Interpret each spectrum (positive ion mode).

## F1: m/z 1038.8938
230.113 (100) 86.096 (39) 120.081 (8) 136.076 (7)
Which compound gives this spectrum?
Small ions: 136.076 C8H10NO+, 120.081 C8H10N+, 86.096 C5H12N+. Commonly read as 86.096 (leucine or isoleucine immonium), though other structures fit. Elutes at 7.9 min.

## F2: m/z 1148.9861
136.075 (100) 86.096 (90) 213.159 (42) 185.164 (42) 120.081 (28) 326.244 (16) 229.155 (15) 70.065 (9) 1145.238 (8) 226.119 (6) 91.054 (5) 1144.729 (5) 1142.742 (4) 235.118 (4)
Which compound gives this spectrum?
Small ions: 120.081 C8H10N+, 91.054 C7H7+, 86.096 C5H12N+, 70.065 C4H8N+. Commonly read as 120.081 (phenylalanine immonium), 86.096 (leucine or isoleucine immonium), though other structures fit. Elutes at 8.3 min.

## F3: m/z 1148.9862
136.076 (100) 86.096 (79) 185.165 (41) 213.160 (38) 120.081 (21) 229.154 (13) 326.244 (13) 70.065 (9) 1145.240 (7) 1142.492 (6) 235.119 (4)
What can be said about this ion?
Small ions: 120.081 C8H10N+, 86.096 C5H12N+, 70.065 C4H8N+. Commonly read as 120.081 (phenylalanine immonium), 86.096 (leucine or isoleucine immonium), though other structures fit. Elutes at 8.4 min.

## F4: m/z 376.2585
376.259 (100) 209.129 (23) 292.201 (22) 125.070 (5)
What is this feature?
Tentatively CC(C)(C)C(=O)Nc1cc(NC(=O)C(C)(C)C)cc(NC(=O)C(C)(C)C)c1 (C21H33N3O3, [M+H]+). Elutes at 8.9 min.
Candidates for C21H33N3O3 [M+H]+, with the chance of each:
53% CC(C)(C)C(=O)Nc1cc(NC(=O)C(C)(C)C)cc(NC(=O)C(C)(C)C)c1
12% N-[3,5-bis(3-methylbutanoylamino)phenyl]-3-methylbutanamide, CC(C)CC(=O)Nc1cc(NC(=O)CC(C)C)cc(NC(=O)CC(C)C)c1
35% none of these
Peak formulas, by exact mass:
376.259 C21H34N3O3+ precursor
292.201 C16H26N3O2+ loss of C5H8O
209.129 C11H17N2O2+ loss of C10H17NO
125.070 C6H9N2O+

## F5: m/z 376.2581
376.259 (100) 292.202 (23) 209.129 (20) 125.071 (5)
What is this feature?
Tentatively CC(C)(C)C(=O)Nc1cc(NC(=O)C(C)(C)C)cc(NC(=O)C(C)(C)C)c1 (C21H33N3O3, [M+H]+). Elutes at 9.1 min.
Candidates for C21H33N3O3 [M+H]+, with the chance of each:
53% CC(C)(C)C(=O)Nc1cc(NC(=O)C(C)(C)C)cc(NC(=O)C(C)(C)C)c1
12% N-[3,5-bis(3-methylbutanoylamino)phenyl]-3-methylbutanamide, CC(C)CC(=O)Nc1cc(NC(=O)CC(C)C)cc(NC(=O)CC(C)C)c1
35% none of these
Peak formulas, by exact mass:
376.259 C21H34N3O3+ precursor
292.202 C16H26N3O2+ loss of C5H8O
209.129 C11H17N2O2+ loss of C10H17NO
125.071 C6H9N2O+

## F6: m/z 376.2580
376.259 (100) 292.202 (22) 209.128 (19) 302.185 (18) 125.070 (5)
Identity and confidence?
Likely CC(C)(C)C(=O)Nc1cc(NC(=O)C(C)(C)C)cc(NC(=O)C(C)(C)C)c1 (C21H33N3O3, [M+H]+). Likely class: Benzene and substituted derivatives. Elutes at 9.4 min.
Candidates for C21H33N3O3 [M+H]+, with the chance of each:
72% CC(C)(C)C(=O)Nc1cc(NC(=O)C(C)(C)C)cc(NC(=O)C(C)(C)C)c1
28% none of these
Peak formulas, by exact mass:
376.259 C21H34N3O3+ precursor
302.185 C17H24N3O2+ loss of C4H10O
292.202 C16H26N3O2+ loss of C5H8O
209.128 C11H17N2O2+ loss of C10H17NO

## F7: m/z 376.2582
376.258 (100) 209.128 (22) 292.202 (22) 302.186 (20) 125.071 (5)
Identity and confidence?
Likely CC(C)(C)C(=O)Nc1cc(NC(=O)C(C)(C)C)cc(NC(=O)C(C)(C)C)c1 (C21H33N3O3, [M+H]+). Elutes at 9.4 min.
Candidates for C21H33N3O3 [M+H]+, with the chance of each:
72% CC(C)(C)C(=O)Nc1cc(NC(=O)C(C)(C)C)cc(NC(=O)C(C)(C)C)c1
28% none of these
Peak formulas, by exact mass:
376.258 C21H34N3O3+ precursor
302.186 C17H24N3O2+ loss of C4H10O
292.202 C16H26N3O2+ loss of C5H8O
209.128 C11H17N2O2+ loss of C10H17NO
125.071 C6H9N2O+

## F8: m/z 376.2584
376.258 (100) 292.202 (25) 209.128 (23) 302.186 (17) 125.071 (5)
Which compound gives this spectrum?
Likely CC(C)(C)C(=O)Nc1cc(NC(=O)C(C)(C)C)cc(NC(=O)C(C)(C)C)c1 (C21H33N3O3, [M+H]+). Likely class: Benzene and substituted derivatives. Elutes at 9.4 min.
Candidates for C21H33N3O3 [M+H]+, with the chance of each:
72% CC(C)(C)C(=O)Nc1cc(NC(=O)C(C)(C)C)cc(NC(=O)C(C)(C)C)c1
28% none of these
Peak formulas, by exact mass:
376.258 C21H34N3O3+ precursor
302.186 C17H24N3O2+ loss of C4H10O
292.202 C16H26N3O2+ loss of C5H8O
209.128 C11H17N2O2+ loss of C10H17NO
125.071 C6H9N2O+

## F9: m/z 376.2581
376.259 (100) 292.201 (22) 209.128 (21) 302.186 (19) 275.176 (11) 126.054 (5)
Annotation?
Tentatively CC(C)(C)C(=O)Nc1cc(NC(=O)C(C)(C)C)cc(NC(=O)C(C)(C)C)c1 (C21H33N3O3, [M+H]+). Elutes at 9.7 min.
Candidates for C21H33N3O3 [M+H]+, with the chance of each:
52% CC(C)(C)C(=O)Nc1cc(NC(=O)C(C)(C)C)cc(NC(=O)C(C)(C)C)c1
6% CC(C)CC(=O)Nc1cc(NC(=O)C(C)(C)C)cc(NC(=O)C(C)(C)C)c1
6% N-tert-butyl-3,5-bis(3-methylbutanoylamino)benzamide, CC(C)CC(=O)Nc1cc(NC(=O)CC(C)C)cc(C(=O)NC(C)(C)C)c1
36% none of these
Peak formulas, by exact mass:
376.259 C21H34N3O3+ precursor
302.186 C17H24N3O2+ loss of C4H10O
292.201 C16H26N3O2+ loss of C5H8O
275.176 C16H23N2O2+ loss of C5H11NO
209.128 C11H17N2O2+ loss of C10H17NO
126.054 C6H8NO2+

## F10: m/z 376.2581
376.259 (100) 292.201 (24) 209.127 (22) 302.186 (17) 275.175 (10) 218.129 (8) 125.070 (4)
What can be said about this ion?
Tentatively CC(C)(C)C(=O)Nc1cc(NC(=O)C(C)(C)C)cc(NC(=O)C(C)(C)C)c1 (C21H33N3O3, [M+H]+). Likely class: Benzene and substituted derivatives. Elutes at 9.9 min.
Candidates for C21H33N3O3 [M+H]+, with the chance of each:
68% CC(C)(C)C(=O)Nc1cc(NC(=O)C(C)(C)C)cc(NC(=O)C(C)(C)C)c1
32% none of these
Peak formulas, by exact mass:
376.259 C21H34N3O3+ precursor
302.186 C17H24N3O2+ loss of C4H10O
292.201 C16H26N3O2+ loss of C5H8O
275.175 C16H23N2O2+ loss of C5H11NO
218.129 C12H16N3O+ loss of C9H18O2
209.127 C11H17N2O2+ loss of C10H17NO
125.070 C6H9N2O+

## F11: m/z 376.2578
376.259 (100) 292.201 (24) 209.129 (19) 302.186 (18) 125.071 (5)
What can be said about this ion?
Likely CC(C)(C)C(=O)Nc1cc(NC(=O)C(C)(C)C)cc(NC(=O)C(C)(C)C)c1 (C21H33N3O3, [M+H]+). Elutes at 10.2 min.
Candidates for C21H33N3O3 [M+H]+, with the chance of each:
72% CC(C)(C)C(=O)Nc1cc(NC(=O)C(C)(C)C)cc(NC(=O)C(C)(C)C)c1
28% none of these
Peak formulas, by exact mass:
376.259 C21H34N3O3+ precursor
302.186 C17H24N3O2+ loss of C4H10O
292.201 C16H26N3O2+ loss of C5H8O
209.129 C11H17N2O2+ loss of C10H17NO
125.071 C6H9N2O+

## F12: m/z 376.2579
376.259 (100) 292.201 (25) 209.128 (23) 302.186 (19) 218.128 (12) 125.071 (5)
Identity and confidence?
Tentatively CC(C)(C)C(=O)Nc1cc(NC(=O)C(C)(C)C)cc(NC(=O)C(C)(C)C)c1 (C21H33N3O3, [M+H]+). Elutes at 10.2 min.
Candidates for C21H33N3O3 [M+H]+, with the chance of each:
68% CC(C)(C)C(=O)Nc1cc(NC(=O)C(C)(C)C)cc(NC(=O)C(C)(C)C)c1
6% N-[3,5-bis(2-methylbutanoylamino)phenyl]-2-methylbutanamide, CCC(C)C(=O)Nc1cc(NC(=O)C(C)CC)cc(NC(=O)C(C)CC)c1
3% N-[3,5-bis(3-methylbutanoylamino)phenyl]-3-methylbutanamide, CC(C)CC(=O)Nc1cc(NC(=O)CC(C)C)cc(NC(=O)CC(C)C)c1
23% none of these
Peak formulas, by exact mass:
376.259 C21H34N3O3+ precursor
302.186 C17H24N3O2+ loss of C4H10O
292.201 C16H26N3O2+ loss of C5H8O
218.128 C12H16N3O+ loss of C9H18O2
209.128 C11H17N2O2+ loss of C10H17NO
125.071 C6H9N2O+

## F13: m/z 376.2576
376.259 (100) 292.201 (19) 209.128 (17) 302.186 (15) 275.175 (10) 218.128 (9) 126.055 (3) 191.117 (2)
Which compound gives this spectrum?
Tentatively CC(C)(C)C(=O)Nc1cc(NC(=O)C(C)(C)C)cc(NC(=O)C(C)(C)C)c1 (C21H33N3O3, [M+H]+). Elutes at 10.3 min.
Candidates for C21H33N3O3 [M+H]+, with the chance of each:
69% CC(C)(C)C(=O)Nc1cc(NC(=O)C(C)(C)C)cc(NC(=O)C(C)(C)C)c1
31% none of these
Peak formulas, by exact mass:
376.259 C21H34N3O3+ precursor
302.186 C17H24N3O2+ loss of C4H10O
292.201 C16H26N3O2+ loss of C5H8O
275.175 C16H23N2O2+ loss of C5H11NO
218.128 C12H16N3O+ loss of C9H18O2
209.128 C11H17N2O2+ loss of C10H17NO
191.117 C11H15N2O+ loss of C10H19NO2
126.055 C6H8NO2+

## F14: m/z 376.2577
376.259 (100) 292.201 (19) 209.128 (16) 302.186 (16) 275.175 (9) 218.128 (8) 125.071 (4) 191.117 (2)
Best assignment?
Tentatively CC(C)(C)C(=O)Nc1cc(NC(=O)C(C)(C)C)cc(NC(=O)C(C)(C)C)c1 (C21H33N3O3, [M+H]+). Likely class: Benzene and substituted derivatives. Elutes at 10.4 min.
Candidates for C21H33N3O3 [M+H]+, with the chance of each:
69% CC(C)(C)C(=O)Nc1cc(NC(=O)C(C)(C)C)cc(NC(=O)C(C)(C)C)c1
31% none of these
Peak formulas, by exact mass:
376.259 C21H34N3O3+ precursor
302.186 C17H24N3O2+ loss of C4H10O
292.201 C16H26N3O2+ loss of C5H8O
275.175 C16H23N2O2+ loss of C5H11NO
218.128 C12H16N3O+ loss of C9H18O2
209.128 C11H17N2O2+ loss of C10H17NO
191.117 C11H15N2O+ loss of C10H19NO2
125.071 C6H9N2O+

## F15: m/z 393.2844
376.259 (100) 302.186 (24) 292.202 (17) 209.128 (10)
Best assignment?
Tentatively CC(C)(C)C(=O)Nc1cc(NC(=O)C(C)(C)C)cc(NC(=O)C(C)(C)C)c1 (C21H33N3O3, [M+NH4]+). Elutes at 10.4 min.
Candidates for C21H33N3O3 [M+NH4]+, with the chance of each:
65% CC(C)(C)C(=O)Nc1cc(NC(=O)C(C)(C)C)cc(NC(=O)C(C)(C)C)c1
5% N-[3,5-bis(2-methylbutanoylamino)phenyl]-2-methylbutanamide, CCC(C)C(=O)Nc1cc(NC(=O)C(C)CC)cc(NC(=O)C(C)CC)c1
30% none of these
Peak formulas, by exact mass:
376.259 C21H34N3O3+ loss of NH3
302.186 C19H26O3+•
292.202 C16H26N3O2+ loss of C5H11NO
209.128 C11H17N2O2+ loss of C10H20N2O

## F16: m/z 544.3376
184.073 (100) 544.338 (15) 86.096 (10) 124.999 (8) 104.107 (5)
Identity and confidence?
Tentatively the lipid LPC 20:4 (C28H50NO7P, [M+H]+). Elutes at 12.3 min.
Peak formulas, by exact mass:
544.338 C28H51NO7P+ precursor
124.999 C2H6O4P+
104.107 C5H14NO+
86.096 C5H12N+

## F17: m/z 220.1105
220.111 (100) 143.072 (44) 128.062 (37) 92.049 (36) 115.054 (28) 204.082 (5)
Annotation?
Likely N-phenyl-2H-naphthalen-1-imine, C1=Cc2ccccc2C(=Nc2ccccc2)C1 (C16H13N, [M+H]+). Likely class: Naphthalenes. Elutes at 12.4 min.
Candidates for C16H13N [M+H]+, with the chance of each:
72% N-phenyl-2H-naphthalen-1-imine, C1=Cc2ccccc2C(=Nc2ccccc2)C1
6% N-phenyl-1H-naphthalen-2-imine, C1=Cc2ccccc2CC1=Nc1ccccc1
22% none of these
Peak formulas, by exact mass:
220.111 C16H14N+ precursor
204.082 C15H10N+ loss of CH4
143.072 C10H9N+•
128.062 C10H8+•
115.054 C9H7+ loss of C7H7N
92.049 C6H6N+ loss of C10H8

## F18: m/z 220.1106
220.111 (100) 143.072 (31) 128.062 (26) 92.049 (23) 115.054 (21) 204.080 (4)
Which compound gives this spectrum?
Likely N-phenyl-2H-naphthalen-1-imine, C1=Cc2ccccc2C(=Nc2ccccc2)C1 (C16H13N, [M+H]+). Elutes at 12.4 min.
Candidates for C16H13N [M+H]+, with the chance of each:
72% N-phenyl-2H-naphthalen-1-imine, C1=Cc2ccccc2C(=Nc2ccccc2)C1
6% N-phenyl-1H-naphthalen-2-imine, C1=Cc2ccccc2CC1=Nc1ccccc1
22% none of these
Peak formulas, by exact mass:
220.111 C16H14N+ precursor
204.080 C15H10N+ loss of CH4
143.072 C10H9N+•
128.062 C10H8+•
115.054 C9H7+ loss of C7H7N
92.049 C6H6N+ loss of C10H8

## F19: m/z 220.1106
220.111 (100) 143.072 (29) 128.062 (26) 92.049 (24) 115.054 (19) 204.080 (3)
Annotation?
Likely N-phenyl-2H-naphthalen-1-imine, C1=Cc2ccccc2C(=Nc2ccccc2)C1 (C16H13N, [M+H]+). Elutes at 12.5 min.
Candidates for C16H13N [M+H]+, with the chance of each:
72% N-phenyl-2H-naphthalen-1-imine, C1=Cc2ccccc2C(=Nc2ccccc2)C1
6% N-phenyl-1H-naphthalen-2-imine, C1=Cc2ccccc2CC1=Nc1ccccc1
22% none of these
Peak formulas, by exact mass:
220.111 C16H14N+ precursor
204.080 C15H10N+ loss of CH4
143.072 C10H9N+•
128.062 C10H8+•
115.054 C9H7+ loss of C7H7N
92.049 C6H6N+ loss of C10H8

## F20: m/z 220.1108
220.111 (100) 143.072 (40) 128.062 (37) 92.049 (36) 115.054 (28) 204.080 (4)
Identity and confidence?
Likely N-phenyl-2H-naphthalen-1-imine, C1=Cc2ccccc2C(=Nc2ccccc2)C1 (C16H13N, [M+H]+). Elutes at 12.7 min.
Candidates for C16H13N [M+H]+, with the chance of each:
72% N-phenyl-2H-naphthalen-1-imine, C1=Cc2ccccc2C(=Nc2ccccc2)C1
6% N-phenyl-1H-naphthalen-2-imine, C1=Cc2ccccc2CC1=Nc1ccccc1
22% none of these
Peak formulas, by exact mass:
220.111 C16H14N+ precursor
204.080 C15H10N+ loss of CH4
143.072 C10H9N+•
128.062 C10H8+•
115.054 C9H7+ loss of C7H7N
92.049 C6H6N+ loss of C10H8

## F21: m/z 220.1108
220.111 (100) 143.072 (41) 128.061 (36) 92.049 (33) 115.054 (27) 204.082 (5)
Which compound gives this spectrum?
Likely N-phenyl-2H-naphthalen-1-imine, C1=Cc2ccccc2C(=Nc2ccccc2)C1 (C16H13N, [M+H]+). Elutes at 12.7 min.
Candidates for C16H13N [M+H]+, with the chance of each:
72% N-phenyl-2H-naphthalen-1-imine, C1=Cc2ccccc2C(=Nc2ccccc2)C1
6% N-phenyl-1H-naphthalen-2-imine, C1=Cc2ccccc2CC1=Nc1ccccc1
22% none of these
Peak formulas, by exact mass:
220.111 C16H14N+ precursor
204.082 C15H10N+ loss of CH4
143.072 C10H9N+•
128.061 C10H8+•
115.054 C9H7+ loss of C7H7N
92.049 C6H6N+ loss of C10H8

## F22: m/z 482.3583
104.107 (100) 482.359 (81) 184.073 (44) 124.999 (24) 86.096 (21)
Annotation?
Likely the lipid LPC O-16:0 (C24H52NO6P, [M+H]+). Elutes at 12.8 min.
Peak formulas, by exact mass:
482.359 C24H53NO6P+ precursor
124.999 C2H6O4P+
104.107 C5H14NO+
86.096 C5H12N+

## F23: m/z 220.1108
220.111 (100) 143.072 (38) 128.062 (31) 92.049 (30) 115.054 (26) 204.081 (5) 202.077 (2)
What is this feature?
Likely N-phenyl-2H-naphthalen-1-imine, C1=Cc2ccccc2C(=Nc2ccccc2)C1 (C16H13N, [M+H]+). Elutes at 12.9 min.
Candidates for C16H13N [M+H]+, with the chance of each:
72% N-phenyl-2H-naphthalen-1-imine, C1=Cc2ccccc2C(=Nc2ccccc2)C1
6% N-phenyl-1H-naphthalen-2-imine, C1=Cc2ccccc2CC1=Nc1ccccc1
22% none of these
Peak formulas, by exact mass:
220.111 C16H14N+ precursor
204.081 C15H10N+ loss of CH4
143.072 C10H9N+•
128.062 C10H8+•
115.054 C9H7+ loss of C7H7N
92.049 C6H6N+ loss of C10H8

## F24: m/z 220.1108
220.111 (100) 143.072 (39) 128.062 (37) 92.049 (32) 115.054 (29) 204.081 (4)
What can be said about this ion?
Likely N-phenyl-2H-naphthalen-1-imine, C1=Cc2ccccc2C(=Nc2ccccc2)C1 (C16H13N, [M+H]+). Elutes at 12.9 min.
Candidates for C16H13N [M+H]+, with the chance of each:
72% N-phenyl-2H-naphthalen-1-imine, C1=Cc2ccccc2C(=Nc2ccccc2)C1
6% N-phenyl-1H-naphthalen-2-imine, C1=Cc2ccccc2CC1=Nc1ccccc1
22% none of these
Peak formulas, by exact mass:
220.111 C16H14N+ precursor
204.081 C15H10N+ loss of CH4
143.072 C10H9N+•
128.062 C10H8+•
115.054 C9H7+ loss of C7H7N
92.049 C6H6N+ loss of C10H8

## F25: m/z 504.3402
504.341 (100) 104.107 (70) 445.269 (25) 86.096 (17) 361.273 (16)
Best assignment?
Tentatively the lipid LPC O-16:0 (C24H52NO6P, [M+Na]+). Elutes at 12.9 min.
Peak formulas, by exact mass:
504.341 C24H52NNaO6P+ precursor
445.269 C21H43NaO6P+ loss of C3H9N
104.107 C5H14NO+
86.096 C5H12N+

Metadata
Sample origin: Orbicella faveolata
MS platform: impact II
Study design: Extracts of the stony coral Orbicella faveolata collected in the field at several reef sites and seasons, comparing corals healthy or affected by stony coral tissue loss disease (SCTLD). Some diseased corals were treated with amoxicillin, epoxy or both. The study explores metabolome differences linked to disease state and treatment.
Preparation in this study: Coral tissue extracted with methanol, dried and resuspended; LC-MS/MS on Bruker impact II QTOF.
Time: Summer
Setting: ECA
Material: coral tissue extract
Treatment: amoxicillin and epoxy
Project: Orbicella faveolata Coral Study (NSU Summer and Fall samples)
